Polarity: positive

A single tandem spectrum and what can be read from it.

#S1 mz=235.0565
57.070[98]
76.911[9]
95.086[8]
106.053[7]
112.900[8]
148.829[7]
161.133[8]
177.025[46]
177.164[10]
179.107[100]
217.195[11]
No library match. No formula scored well. Fragments with one fitting formula: 95.086 C7H11+, 57.070 C4H9+.
